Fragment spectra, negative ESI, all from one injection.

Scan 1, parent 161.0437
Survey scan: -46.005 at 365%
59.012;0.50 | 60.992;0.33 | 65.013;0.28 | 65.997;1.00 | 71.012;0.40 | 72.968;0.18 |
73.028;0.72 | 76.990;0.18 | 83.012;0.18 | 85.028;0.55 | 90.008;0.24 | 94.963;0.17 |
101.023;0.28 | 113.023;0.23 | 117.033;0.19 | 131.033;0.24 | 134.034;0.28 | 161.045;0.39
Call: Precursor loses CH2O to 131.033, C2H4O2 to 101.023. Tentative formulas, best first: C6H9O5- (66% of fragment height). Assuming C6H9O5-: peaks explained: 131.033 C5H7O4-, 113.023 C5H5O3-, 101.023 C4H5O3-, 85.028 C4H5O2-, 76.990 CHO4-, 73.028 C3H5O2-, 71.012 C3H3O2-, 60.992 CHO3-, 59.012 C2H3O2-. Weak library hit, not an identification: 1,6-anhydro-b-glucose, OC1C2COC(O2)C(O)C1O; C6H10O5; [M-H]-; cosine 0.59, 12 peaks. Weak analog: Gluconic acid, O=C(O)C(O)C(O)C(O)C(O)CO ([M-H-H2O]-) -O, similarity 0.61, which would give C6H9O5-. Observed at 22.6 min. Energy setting: 35.

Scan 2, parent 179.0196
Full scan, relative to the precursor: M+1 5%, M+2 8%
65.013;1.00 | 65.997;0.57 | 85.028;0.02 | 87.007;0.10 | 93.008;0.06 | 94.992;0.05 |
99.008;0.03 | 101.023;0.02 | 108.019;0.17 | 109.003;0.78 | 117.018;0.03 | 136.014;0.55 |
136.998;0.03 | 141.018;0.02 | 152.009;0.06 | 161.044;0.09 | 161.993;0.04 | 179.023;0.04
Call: Precursor loses HNCO to 136.014. By mass alone: 108.019 C4H2N3O-, 87.007 C3H3O3-. No formula scored well. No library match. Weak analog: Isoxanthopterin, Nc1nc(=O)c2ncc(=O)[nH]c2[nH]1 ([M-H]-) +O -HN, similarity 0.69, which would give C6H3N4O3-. Observed at 22.6 min. Energy setting: 35.

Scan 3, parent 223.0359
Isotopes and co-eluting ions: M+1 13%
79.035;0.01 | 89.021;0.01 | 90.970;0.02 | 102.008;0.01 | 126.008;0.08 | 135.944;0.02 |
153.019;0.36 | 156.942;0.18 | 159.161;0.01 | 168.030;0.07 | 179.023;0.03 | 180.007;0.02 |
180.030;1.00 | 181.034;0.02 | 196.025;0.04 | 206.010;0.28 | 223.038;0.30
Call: Precursor loses NH3 to 206.010, HNCO to 180.030. Tentative formulas, best first: C9H7N2O5- (74% of fragment height). Top candidate: [M-H]- of C9H8N2O5. Assuming C9H7N2O5-: assigned ions: 180.030 C8H6NO4-, 168.030 C7H6NO4-, 153.019 C7H5O4-. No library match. Observed at 22.6 min. Energy setting: 35.

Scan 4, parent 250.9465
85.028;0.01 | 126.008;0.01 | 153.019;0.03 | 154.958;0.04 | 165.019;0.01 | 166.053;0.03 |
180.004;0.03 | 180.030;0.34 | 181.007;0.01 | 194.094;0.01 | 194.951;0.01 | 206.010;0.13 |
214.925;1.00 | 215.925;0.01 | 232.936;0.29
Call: Likely inorganic or metal-containing ion. Estimated probability 0.80. Observed at 22.6 min. Energy setting: 35.

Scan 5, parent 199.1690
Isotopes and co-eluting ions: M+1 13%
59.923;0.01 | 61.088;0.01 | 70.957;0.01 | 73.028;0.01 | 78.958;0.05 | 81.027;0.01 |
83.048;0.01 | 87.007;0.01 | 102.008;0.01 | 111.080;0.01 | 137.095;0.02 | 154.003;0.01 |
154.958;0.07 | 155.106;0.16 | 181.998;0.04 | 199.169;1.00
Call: By mass alone: 73.028 C3H5O2-. No formula scored well. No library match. Observed at 22.6 min. Energy setting: 35.

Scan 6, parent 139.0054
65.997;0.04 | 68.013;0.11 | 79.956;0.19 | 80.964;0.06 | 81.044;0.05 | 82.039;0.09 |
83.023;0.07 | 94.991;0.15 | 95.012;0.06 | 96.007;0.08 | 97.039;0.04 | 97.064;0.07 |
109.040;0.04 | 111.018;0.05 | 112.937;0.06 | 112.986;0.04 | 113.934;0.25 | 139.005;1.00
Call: No formula scored well. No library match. The spectrum may be mixed. Observed at 22.7 min. Energy setting: 35.

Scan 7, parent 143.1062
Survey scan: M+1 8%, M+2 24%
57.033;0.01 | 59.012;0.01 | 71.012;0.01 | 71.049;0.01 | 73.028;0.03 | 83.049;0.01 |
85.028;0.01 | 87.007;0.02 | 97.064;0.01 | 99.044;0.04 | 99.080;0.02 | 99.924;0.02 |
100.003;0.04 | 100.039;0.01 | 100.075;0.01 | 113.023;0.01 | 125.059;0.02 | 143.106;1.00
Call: Precursor loses C2H6O to 97.064. By mass alone: 73.028 C3H5O2-, 71.012 C3H3O2-, 59.012 C2H3O2-, 57.033 C3H5O-. No formula scored well. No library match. Observed at 22.7 min. Energy setting: 35.

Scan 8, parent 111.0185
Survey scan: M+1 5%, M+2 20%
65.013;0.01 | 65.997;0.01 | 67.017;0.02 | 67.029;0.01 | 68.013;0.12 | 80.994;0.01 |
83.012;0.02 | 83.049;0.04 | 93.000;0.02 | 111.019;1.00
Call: Precursor loses HNCO to 68.013, CO2 to 67.029. By mass alone: 68.013 C3H2NO-, 67.029 C3H3N2-. No formula scored well. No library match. Observed at 22.7 min. Energy setting: 35.

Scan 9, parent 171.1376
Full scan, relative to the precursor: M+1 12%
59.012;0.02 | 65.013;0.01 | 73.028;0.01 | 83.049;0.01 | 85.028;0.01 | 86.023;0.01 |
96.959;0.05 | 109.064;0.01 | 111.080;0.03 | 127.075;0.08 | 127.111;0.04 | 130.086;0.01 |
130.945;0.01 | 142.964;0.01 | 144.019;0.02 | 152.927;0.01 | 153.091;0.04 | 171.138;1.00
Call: By mass alone: 73.028 C3H5O2-, 59.012 C2H3O2-. No formula scored well. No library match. Observed at 22.7 min. Energy setting: 35.

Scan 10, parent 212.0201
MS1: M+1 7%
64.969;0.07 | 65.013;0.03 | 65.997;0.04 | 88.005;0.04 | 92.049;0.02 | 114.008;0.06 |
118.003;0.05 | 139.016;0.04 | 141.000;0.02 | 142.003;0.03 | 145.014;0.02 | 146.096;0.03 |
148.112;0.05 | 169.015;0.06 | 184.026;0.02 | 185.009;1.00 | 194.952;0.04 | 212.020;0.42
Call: Precursor loses HCN to 185.009. Tentative formulas, best first: C8H6NO6- (50% of fragment height). Top candidate: [M-H]- of C8H7NO6. Assuming C8H6NO6-: fragment formulas: 185.009 C7H5O6-, 169.015 C7H5O5-. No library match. Observed at 22.7 min. Energy setting: 35.

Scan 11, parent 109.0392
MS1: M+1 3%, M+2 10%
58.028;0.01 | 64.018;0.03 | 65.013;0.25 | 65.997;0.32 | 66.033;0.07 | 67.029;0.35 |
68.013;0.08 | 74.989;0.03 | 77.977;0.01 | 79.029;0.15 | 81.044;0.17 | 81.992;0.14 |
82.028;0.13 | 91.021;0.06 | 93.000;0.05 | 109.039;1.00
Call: Probably not a sample metabolite as such: magnesium adduct ion, MgC4H7NO-. Estimated probability 0.63. Observed at 22.8 min. Energy setting: 35.

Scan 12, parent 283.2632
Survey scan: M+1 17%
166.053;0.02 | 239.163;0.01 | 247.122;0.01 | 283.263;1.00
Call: Tentative composition C18H35O2-. Observed at 22.8 min. Energy setting: 35.

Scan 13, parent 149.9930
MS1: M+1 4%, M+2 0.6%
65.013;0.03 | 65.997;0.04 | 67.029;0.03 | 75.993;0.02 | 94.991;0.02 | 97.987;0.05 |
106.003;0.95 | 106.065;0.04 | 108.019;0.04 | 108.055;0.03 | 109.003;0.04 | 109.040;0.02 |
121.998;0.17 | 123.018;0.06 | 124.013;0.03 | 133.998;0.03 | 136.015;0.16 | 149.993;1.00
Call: Precursor loses CO to 121.998, CO2 to 106.003. No formula scored well. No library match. Observed at 22.8 min. Energy setting: 35.

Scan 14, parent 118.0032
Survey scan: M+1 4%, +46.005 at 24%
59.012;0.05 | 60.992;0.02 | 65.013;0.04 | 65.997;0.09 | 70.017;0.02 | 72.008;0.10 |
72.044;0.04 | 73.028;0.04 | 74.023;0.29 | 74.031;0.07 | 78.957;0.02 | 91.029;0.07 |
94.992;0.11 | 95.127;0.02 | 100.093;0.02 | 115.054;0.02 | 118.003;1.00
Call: No formula scored well. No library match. Observed at 22.8 min. Energy setting: 35.

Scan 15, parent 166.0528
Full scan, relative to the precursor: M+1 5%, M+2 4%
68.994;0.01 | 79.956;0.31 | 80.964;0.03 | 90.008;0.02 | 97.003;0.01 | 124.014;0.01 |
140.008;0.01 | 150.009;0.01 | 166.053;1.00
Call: Tentative formulas, best first: C5H12NO3S- (54% of fragment height). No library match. Observed at 22.9 min. Energy setting: 35.

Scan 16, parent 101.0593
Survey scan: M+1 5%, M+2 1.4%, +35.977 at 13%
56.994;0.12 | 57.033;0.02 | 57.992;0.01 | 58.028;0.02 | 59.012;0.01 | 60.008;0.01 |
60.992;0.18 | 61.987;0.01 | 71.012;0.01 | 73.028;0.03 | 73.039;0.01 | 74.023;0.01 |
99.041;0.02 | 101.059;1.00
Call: Precursor loses C2H4 to 73.028. By mass alone: 73.028 C3H5O2-, 59.012 C2H3O2-, 58.028 C2H4NO-, 57.033 C3H5O-. No formula scored well. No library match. Observed at 22.9 min. Energy setting: 35.

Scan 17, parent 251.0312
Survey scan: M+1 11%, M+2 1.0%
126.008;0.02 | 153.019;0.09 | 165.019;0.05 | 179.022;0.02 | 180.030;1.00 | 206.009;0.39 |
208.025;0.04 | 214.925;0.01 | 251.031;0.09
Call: Precursor loses CH3NO to 206.009. Tentative formulas, best first: C10H7N2O6- (96% of fragment height). Top candidate: [M-H]- of C10H8N2O6. Assuming C10H7N2O6-: peaks explained: 180.030 C8H6NO4-, 165.019 C8H5O4-, 153.019 C7H5O4-. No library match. Observed at 23.0 min. Energy setting: 35.

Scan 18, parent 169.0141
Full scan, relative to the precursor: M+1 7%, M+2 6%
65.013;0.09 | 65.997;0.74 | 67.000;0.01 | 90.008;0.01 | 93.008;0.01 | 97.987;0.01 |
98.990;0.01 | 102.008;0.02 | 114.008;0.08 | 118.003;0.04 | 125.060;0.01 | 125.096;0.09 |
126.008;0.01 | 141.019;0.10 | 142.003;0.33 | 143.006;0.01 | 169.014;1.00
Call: Probably not a sample metabolite as such: magnesium adduct ion, MgC7H3N3O-. Estimated probability 0.65. Observed at 23.0 min. Energy setting: 35.

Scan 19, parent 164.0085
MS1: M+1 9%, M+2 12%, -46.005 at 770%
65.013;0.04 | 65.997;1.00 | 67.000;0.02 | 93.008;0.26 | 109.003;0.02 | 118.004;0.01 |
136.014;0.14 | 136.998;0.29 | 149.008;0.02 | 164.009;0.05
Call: Probably not a sample metabolite as such: magnesium adduct ion, MgC5H4N2O3-. Estimated probability 0.56. Observed at 23.0 min. Energy setting: 35.

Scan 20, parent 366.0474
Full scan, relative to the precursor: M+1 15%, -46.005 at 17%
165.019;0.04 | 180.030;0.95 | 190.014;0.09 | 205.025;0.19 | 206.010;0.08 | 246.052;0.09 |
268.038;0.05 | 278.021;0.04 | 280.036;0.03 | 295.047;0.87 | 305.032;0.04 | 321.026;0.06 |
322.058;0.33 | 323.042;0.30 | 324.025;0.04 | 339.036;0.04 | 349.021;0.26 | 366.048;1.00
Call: Precursor loses NH3 to 349.021, HNCO to 323.042, CO2 to 322.058. Tentative formulas, best first: C15H13ClN3O6- (97% of fragment height). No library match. Observed at 23.0 min. Energy setting: 35.

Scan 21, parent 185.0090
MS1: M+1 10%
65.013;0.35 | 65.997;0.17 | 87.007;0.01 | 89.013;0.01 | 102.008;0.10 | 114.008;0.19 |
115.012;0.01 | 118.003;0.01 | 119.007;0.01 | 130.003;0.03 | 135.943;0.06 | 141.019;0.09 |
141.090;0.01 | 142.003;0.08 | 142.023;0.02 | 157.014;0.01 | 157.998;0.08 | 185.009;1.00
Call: Precursor loses HCN to 157.998, HNCO to 142.003, CO2 to 141.019. No formula scored well. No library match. Observed at 23.1 min. Energy setting: 35.

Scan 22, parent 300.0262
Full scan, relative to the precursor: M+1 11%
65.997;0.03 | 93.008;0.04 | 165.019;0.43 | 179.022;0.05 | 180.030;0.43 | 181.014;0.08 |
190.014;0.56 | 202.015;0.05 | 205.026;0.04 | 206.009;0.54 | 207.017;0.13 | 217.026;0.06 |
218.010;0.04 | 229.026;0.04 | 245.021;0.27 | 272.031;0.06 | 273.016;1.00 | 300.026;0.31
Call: Precursor loses HCN to 273.016. Tentative formulas, best first: C11H11NO7P- (100% of fragment height). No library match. Observed at 23.1 min. Energy setting: 35.

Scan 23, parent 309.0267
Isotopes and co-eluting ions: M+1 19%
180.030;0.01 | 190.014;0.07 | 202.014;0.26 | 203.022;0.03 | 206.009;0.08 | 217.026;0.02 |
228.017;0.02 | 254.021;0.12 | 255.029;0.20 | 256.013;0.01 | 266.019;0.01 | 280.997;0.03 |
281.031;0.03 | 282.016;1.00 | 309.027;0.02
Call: Precursor loses HCN to 282.016. Tentative formulas, best first: C12H10N2O6P- (97% of fragment height). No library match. Observed at 23.1 min. Energy setting: 35.

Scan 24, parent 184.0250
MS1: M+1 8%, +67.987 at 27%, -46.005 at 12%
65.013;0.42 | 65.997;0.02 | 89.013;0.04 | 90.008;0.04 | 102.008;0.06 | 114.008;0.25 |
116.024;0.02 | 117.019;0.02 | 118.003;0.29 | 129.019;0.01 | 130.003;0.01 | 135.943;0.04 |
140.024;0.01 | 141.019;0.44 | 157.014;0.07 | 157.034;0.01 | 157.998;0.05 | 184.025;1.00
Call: Precursor loses HCN to 157.014, HNCO to 141.019. No formula scored well. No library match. Observed at 23.1 min. Energy setting: 35.

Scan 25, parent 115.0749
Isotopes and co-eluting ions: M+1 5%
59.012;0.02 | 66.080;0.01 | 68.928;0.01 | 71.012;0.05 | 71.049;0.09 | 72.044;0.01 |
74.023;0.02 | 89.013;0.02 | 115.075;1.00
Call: Precursor loses C4H8 to 59.012. Tentative formulas, best first: C6H11O2- (56% of fragment height). Top candidate: [M-H]- of C6H12O2. Assuming C6H11O2-: fragments: 71.049 C4H7O-, 71.012 C3H3O2-, 59.012 C2H3O2-. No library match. Observed at 23.3 min. Energy setting: 35.

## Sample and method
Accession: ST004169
